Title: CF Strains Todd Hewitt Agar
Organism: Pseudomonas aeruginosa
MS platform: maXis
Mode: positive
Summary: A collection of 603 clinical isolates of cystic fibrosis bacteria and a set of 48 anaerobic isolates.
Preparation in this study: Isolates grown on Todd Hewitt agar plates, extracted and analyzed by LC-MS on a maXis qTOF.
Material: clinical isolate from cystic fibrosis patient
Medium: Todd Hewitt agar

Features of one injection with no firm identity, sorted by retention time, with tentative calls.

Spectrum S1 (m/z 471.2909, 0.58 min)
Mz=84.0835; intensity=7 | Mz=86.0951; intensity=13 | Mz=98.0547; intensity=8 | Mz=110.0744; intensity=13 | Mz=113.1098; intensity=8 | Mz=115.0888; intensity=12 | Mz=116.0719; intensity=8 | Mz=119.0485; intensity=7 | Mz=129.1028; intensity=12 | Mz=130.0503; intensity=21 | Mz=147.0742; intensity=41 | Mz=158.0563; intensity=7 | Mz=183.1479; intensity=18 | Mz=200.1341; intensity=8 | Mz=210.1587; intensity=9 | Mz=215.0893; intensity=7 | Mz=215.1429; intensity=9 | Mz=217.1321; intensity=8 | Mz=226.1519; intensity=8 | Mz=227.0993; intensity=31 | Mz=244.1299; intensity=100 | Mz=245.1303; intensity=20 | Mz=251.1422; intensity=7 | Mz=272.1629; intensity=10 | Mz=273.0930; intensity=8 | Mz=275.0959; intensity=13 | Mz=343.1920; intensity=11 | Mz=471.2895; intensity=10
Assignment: Ion C21H39N6O6+, likely [M+H]+ of C21H38N6O6; structure open. This scan alone may not settle the call. Estimated probability 0.73.
Assigned peaks: 471.2895 precursor; 275.0959 C9H15N4O6+; 273.0930 C8H13N6O5+; 227.0993 C5H15N4O6+; 226.1519 C6H20N5O4+; 217.1321 C13H17N2O+; 215.1429 C15H19O+; 210.1587 C11H20N3O+; 183.1479 C10H19N2O+; 158.0563 C5H8N3O3+; 130.0503 C5H8NO3+; 129.1028 C6H13N2O+; 119.0485 C8H7O+; 86.0951 C5H12N+
Possible structures for C21H38N6O6 [M+H]+ (probability): 13% CC(C)C(NC(=O)C(N)CCCCN)C(=O)N1CCCC1C(=O)NC(CCC(N)=O)C(=O)O (in silico); 87% not listed

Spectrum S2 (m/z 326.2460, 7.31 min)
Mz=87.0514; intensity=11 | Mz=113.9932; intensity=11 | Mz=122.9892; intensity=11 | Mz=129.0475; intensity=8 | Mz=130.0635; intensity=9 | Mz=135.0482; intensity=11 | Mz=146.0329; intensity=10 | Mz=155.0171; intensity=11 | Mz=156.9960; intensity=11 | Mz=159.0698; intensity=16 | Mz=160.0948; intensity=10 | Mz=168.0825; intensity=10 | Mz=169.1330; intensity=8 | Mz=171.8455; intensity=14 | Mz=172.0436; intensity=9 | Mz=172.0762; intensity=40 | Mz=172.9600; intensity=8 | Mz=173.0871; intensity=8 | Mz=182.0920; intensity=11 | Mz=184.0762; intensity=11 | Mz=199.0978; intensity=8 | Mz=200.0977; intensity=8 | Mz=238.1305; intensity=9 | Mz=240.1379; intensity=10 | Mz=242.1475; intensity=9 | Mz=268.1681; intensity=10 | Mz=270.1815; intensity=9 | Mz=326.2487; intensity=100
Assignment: The ion is C22H32NO+. This scan alone may not settle the call.

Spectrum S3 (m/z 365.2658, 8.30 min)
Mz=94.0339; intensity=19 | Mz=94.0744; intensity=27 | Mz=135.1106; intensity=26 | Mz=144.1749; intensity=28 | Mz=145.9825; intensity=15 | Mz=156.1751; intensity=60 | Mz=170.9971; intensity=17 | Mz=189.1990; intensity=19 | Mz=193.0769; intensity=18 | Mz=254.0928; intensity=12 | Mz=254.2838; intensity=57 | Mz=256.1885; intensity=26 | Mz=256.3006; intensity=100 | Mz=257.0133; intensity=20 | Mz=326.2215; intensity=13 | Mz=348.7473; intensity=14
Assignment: Best ion formula, uncertain: C22H37O4+. Possibly formed in the source. Some main peaks are unassigned, so the spectrum may be mixed.

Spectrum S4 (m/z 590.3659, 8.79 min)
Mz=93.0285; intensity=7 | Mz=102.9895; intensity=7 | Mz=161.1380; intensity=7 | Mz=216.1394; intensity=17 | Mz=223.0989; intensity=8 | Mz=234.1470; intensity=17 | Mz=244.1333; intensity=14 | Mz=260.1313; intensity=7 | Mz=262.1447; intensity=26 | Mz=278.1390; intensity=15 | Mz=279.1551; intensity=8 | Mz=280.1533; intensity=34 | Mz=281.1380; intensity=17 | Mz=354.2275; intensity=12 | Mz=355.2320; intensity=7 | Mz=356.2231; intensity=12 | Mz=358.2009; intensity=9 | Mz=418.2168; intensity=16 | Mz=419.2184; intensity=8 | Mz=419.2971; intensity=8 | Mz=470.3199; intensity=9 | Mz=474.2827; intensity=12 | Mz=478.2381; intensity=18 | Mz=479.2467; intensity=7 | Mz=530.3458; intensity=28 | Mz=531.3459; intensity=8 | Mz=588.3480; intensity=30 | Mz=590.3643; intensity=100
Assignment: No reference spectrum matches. Formula: undetermined. Neutral losses: C2H4O2 to 530.3458. Fragments with one fitting formula: 161.1380 C6H17N4O+.

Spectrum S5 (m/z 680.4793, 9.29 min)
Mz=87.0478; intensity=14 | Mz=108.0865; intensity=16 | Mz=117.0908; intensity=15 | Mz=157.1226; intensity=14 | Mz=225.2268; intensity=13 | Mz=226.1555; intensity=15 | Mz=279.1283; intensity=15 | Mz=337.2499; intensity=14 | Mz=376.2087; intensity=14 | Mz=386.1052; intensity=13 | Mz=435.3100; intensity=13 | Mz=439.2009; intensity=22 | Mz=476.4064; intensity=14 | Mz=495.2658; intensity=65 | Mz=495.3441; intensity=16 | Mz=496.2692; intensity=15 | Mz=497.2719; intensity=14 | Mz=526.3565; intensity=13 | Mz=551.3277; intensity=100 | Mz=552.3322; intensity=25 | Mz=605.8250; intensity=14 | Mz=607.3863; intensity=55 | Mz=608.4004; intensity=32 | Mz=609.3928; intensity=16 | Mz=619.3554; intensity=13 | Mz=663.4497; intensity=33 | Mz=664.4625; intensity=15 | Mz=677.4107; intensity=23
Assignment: Best ion formula, uncertain: C42H67NO4P+. Estimated probability 0.60.
Assigned peaks: 663.4497 C42H64O4P+; 607.3863 C38H56O4P+; 551.3277 C34H48O4P+; 495.2658 C30H40O4P+; 439.2009 C26H32O4P+; 226.1555 C9H25NO3P+
Possible structures for C42H63O4P [M+NH4]+ (probability): 43% Tris(2,4-di-tert-butylphenyl)phosphate, CC(C)(C)c1ccc(OP(=O)(Oc2ccc(C(C)(C)C)cc2C(C)(C)C)Oc2ccc(C(C)(C)C)cc2C(C)(C)C)c(C(C)(C)C)c1; 57% not listed

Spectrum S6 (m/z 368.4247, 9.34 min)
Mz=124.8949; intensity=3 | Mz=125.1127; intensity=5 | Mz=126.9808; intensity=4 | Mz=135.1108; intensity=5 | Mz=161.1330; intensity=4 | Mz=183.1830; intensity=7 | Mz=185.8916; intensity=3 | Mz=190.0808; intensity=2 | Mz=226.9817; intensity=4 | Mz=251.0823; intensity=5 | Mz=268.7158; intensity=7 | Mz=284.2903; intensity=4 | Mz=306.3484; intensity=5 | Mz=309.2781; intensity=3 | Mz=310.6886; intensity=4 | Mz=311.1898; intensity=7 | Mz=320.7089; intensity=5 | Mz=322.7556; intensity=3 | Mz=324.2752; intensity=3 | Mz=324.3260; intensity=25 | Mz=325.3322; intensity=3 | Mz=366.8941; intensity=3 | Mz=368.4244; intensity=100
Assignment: Best ion formula, uncertain: C25H54N+. This scan alone may not settle the call.

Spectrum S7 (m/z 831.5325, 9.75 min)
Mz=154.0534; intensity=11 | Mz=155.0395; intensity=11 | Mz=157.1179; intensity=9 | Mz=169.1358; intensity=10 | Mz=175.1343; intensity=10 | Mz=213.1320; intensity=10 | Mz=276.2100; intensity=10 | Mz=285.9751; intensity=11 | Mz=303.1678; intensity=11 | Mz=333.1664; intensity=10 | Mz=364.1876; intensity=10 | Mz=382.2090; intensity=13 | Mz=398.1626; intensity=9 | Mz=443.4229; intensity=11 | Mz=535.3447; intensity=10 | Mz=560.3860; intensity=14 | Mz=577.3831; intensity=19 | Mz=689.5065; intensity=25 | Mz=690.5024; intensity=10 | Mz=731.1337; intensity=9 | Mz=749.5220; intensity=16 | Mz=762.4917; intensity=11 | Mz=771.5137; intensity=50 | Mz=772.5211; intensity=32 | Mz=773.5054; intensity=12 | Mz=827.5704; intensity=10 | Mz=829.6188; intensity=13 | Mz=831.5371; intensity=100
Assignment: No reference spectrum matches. Formula: undetermined. Neutral losses: C2H4O2 to 771.5137.

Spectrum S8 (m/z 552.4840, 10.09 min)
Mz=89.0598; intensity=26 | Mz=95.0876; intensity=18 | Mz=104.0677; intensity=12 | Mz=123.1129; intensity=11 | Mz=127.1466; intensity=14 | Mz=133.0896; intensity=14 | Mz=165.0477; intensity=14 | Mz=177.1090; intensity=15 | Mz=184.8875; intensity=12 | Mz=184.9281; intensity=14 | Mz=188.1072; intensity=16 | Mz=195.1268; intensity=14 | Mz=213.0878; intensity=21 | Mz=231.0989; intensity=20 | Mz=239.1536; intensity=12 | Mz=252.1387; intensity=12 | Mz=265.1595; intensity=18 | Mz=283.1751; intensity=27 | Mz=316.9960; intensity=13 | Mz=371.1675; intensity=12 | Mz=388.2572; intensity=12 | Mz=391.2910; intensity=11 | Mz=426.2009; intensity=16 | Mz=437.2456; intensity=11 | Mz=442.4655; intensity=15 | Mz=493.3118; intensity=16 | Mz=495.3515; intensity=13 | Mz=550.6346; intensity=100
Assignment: Best ion formula, uncertain: C30H66NO7+.

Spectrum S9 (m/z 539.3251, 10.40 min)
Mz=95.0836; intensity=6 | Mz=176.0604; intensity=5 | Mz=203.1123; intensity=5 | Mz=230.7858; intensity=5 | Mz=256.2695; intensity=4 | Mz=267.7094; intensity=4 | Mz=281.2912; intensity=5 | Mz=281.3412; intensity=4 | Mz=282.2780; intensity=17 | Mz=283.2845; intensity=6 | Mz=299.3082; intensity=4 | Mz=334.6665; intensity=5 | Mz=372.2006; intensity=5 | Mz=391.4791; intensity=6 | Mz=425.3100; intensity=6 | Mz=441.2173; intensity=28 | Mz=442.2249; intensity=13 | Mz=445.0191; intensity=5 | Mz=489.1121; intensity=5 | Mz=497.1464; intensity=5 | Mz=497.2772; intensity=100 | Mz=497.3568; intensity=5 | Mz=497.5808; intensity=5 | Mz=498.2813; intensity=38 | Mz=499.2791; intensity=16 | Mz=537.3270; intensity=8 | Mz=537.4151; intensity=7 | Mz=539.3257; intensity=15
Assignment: Ion C31H49NaO4P+, likely [M+Na]+ of C31H49O4P; structure open. Another ion of the same compound would help confirm this. Estimated probability 0.88.
Assigned peaks: 539.3257 precursor; 497.2772 C28H43NaO4P+; 441.2173 C24H35NaO4P+

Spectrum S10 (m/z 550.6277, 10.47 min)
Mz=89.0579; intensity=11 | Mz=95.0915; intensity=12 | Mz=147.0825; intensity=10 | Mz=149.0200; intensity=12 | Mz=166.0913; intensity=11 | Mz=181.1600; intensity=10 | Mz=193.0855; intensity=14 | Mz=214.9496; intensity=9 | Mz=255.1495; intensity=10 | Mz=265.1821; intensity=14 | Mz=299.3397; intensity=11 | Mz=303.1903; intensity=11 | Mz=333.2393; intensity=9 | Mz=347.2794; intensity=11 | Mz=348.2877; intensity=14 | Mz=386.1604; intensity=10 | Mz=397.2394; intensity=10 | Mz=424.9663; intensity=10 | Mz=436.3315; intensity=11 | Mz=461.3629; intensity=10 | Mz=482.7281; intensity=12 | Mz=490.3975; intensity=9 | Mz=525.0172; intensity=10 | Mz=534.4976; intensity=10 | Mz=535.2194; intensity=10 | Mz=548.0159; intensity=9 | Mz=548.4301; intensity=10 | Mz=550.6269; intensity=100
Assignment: Best ion formula, uncertain: C38H80N+. Some main peaks are unassigned, so the spectrum may be mixed.

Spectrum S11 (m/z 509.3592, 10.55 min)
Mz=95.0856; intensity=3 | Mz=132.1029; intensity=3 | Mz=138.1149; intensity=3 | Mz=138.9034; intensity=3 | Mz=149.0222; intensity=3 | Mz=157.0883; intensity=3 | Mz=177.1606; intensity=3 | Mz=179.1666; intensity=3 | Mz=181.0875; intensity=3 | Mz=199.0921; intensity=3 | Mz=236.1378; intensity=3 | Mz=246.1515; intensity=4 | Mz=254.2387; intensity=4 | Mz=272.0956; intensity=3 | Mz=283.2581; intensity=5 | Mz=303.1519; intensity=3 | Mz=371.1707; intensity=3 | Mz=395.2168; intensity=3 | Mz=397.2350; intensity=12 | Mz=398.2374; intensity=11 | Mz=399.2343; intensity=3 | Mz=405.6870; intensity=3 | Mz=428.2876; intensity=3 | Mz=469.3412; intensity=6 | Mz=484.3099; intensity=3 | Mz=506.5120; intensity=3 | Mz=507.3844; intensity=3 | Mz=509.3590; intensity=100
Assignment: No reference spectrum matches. Candidate ion formulas, none certain: C28H49N2O6+ (63% of fragment height). Fragments with one fitting formula: 95.0856 C7H11+.

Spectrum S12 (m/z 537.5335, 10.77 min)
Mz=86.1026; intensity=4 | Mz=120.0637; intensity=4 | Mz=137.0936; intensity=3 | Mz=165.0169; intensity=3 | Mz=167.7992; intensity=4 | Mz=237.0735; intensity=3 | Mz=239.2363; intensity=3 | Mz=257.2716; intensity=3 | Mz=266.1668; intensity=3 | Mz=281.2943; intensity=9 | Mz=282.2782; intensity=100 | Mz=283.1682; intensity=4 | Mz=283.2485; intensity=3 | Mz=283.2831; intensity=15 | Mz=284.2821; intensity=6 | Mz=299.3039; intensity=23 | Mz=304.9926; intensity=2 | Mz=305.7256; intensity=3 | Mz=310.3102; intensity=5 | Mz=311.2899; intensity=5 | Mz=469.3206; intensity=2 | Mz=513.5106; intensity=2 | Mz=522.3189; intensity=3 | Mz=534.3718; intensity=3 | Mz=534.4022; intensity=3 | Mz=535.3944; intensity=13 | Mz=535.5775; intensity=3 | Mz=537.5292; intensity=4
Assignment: Tentatively N-[2-(hexadecanoylamino)ethyl]hexadecanamide, CCCCCCCCCCCCCCCC(=O)NCCNC(=O)CCCCCCCCCCCCCCC or a related isomer (C34H68N2O2, [M+H]+). Class: Fatty Acyls. Estimated probability 0.63.
Assigned peaks: 537.5292 precursor; 310.3102 C20H40NO+; 299.3039 C18H39N2O+; 282.2782 C18H36NO+; 281.2943 C18H37N2+
Possible structures for C34H68N2O2 [M+H]+ (probability): 63% N-[2-(hexadecanoylamino)ethyl]hexadecanamide, CCCCCCCCCCCCCCCC(=O)NCCNC(=O)CCCCCCCCCCCCCCC; 37% not listed

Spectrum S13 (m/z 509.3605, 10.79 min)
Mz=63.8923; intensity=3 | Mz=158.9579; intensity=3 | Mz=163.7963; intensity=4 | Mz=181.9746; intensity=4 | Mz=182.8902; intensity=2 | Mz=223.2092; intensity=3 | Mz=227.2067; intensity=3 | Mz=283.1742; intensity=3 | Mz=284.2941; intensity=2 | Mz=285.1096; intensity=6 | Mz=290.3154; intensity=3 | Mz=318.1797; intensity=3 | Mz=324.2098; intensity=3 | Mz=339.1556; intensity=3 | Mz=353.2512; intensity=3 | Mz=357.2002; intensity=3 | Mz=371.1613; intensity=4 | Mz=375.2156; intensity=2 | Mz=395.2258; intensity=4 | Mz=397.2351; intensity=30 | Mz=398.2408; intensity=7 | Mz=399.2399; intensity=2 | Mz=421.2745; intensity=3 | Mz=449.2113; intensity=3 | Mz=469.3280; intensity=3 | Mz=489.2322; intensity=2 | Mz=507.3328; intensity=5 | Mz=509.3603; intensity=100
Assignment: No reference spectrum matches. Candidate ion formulas, none certain: C26H54O7P+ (47% of fragment height).

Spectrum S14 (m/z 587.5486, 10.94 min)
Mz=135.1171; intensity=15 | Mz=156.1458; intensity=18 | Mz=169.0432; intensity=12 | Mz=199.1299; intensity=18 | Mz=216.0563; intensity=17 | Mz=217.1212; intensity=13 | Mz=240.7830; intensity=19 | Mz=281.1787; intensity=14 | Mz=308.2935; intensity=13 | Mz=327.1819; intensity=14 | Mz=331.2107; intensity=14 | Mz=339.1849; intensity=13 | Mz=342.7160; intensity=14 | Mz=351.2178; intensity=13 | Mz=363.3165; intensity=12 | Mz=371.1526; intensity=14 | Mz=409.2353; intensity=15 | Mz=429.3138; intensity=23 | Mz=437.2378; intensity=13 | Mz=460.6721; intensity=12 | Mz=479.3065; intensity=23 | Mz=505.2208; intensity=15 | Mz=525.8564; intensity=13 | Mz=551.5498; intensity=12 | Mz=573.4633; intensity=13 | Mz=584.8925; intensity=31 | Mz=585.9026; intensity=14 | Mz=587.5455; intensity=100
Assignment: Best ion formula, uncertain: C36H72N2NaO2+. Another ion of the same compound would help confirm this. Some main peaks are unassigned, so the spectrum may be mixed.

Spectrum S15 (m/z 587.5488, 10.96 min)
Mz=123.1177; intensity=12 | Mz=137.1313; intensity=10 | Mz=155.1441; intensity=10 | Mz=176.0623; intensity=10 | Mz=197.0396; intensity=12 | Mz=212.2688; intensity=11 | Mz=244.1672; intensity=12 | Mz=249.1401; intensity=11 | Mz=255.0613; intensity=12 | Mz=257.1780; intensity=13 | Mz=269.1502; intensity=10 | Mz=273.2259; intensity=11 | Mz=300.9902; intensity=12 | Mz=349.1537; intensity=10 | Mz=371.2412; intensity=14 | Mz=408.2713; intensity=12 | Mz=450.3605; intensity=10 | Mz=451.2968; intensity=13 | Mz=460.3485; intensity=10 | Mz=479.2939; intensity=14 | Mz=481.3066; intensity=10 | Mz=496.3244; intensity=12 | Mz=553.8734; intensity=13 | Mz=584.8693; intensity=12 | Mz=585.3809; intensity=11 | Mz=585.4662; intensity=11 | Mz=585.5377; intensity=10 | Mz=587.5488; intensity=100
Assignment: Best ion formula, uncertain: C36H72N2NaO2+. Another ion of the same compound would help confirm this.
